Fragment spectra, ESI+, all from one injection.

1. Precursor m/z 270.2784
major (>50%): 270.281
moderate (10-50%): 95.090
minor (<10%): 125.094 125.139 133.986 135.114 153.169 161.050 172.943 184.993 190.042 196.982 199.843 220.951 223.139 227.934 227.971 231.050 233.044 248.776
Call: Ion formula probably C17H36NO+. This ion alone may not settle the call. Eluted at 418 s.

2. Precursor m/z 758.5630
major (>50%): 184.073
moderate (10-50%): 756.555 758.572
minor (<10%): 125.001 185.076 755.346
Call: Tentatively the lipid PC 34:2 (C42H80NO8P, [M+H]+). This scan alone may not settle the call. Eluted at 717 s.
Annotated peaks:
  184.073 C5H15NO4P+
  758.572 C42H81NO8P+ (precursor)

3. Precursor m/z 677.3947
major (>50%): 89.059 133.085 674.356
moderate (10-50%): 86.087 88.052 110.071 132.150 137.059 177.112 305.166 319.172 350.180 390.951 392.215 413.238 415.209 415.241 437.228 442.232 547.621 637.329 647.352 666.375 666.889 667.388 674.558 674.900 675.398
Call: No formula scored well. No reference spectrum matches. Eluted at 145 s.

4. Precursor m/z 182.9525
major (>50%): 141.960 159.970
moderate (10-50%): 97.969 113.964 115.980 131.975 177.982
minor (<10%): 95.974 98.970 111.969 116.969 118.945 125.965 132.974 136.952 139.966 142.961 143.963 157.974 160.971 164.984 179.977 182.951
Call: Likely inorganic or metal-containing ion. Eluted at 902 s.

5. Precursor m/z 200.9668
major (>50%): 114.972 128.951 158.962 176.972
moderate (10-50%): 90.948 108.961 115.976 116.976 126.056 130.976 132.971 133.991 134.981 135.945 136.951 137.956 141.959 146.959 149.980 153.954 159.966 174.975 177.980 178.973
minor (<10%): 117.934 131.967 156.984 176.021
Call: Likely inorganic or metal-containing ion. Eluted at 899 s.

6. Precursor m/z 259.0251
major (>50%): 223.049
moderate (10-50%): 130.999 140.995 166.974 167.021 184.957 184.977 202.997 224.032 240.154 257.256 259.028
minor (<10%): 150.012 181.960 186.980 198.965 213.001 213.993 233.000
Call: Reads as iron adduct ion (FeC9H15O5+). This scan alone may not settle the call. Eluted at 180 s.

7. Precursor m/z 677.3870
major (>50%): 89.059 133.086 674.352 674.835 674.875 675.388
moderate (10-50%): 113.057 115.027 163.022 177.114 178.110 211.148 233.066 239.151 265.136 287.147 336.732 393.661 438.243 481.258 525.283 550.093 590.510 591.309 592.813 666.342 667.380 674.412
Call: No formula scored well. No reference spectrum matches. Eluted at 144 s.

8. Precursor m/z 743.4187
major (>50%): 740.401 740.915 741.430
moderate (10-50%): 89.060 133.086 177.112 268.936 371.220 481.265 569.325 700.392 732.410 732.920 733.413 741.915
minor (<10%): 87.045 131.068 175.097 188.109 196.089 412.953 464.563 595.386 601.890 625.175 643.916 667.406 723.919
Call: No formula scored well. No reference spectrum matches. Eluted at 146 s.

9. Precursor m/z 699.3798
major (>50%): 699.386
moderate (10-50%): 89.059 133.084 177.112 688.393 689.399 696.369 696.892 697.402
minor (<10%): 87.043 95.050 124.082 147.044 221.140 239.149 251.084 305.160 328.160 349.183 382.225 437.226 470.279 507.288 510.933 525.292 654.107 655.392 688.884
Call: Losses from the precursor: CO2 to 655.392. No formula scored well. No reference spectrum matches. Eluted at 144 s.

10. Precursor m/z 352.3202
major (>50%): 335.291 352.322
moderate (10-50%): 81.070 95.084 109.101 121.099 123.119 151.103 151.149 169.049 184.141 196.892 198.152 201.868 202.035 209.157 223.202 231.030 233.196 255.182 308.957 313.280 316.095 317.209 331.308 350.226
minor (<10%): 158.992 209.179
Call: The ion is C22H42NO2+. Much of the strong signal is not assigned to this ion. Eluted at 387 s.

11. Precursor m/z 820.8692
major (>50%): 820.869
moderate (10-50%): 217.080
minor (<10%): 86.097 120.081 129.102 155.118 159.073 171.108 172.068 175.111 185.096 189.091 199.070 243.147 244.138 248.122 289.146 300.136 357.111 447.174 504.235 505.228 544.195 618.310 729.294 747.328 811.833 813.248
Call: No formula scored well. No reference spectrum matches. Eluted at 123 s.

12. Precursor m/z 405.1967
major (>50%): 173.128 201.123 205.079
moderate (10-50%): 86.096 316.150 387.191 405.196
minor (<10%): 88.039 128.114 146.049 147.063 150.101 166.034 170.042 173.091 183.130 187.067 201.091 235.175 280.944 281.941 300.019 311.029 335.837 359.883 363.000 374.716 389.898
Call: Ion formula probably C16H29N4O8+. Eluted at 108 s.
Annotated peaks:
  86.096 C5H12N+
  88.039 C3H6NO2+
  166.034 C4H8NO6+
  173.091 C7H13N2O3+
  173.128 C8H17N2O2+
  201.091 C13H13O2+
  201.123 C9H17N2O3+
  235.175 C9H23N4O3+ loss of C7H6O5
  316.150 C13H22N3O6+ loss of C3H7NO2
  405.196 C16H29N4O8+ (precursor)

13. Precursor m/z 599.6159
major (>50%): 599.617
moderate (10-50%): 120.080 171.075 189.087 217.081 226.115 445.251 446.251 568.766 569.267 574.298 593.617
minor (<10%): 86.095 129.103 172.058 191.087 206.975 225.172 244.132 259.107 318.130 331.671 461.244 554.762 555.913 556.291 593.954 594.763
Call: No formula scored well. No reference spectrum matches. Eluted at 117 s.

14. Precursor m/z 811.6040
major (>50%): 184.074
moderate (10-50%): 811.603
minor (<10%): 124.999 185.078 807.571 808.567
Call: Probably PC 38:4, C46H84NO8P, as [M+H]+. What was isolated is the M+1 isotope of that ion. Eluted at 743 s.

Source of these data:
Sample origin: Mus musculus
Acquired on: maXis
Dataset: CalTech murine model autism study
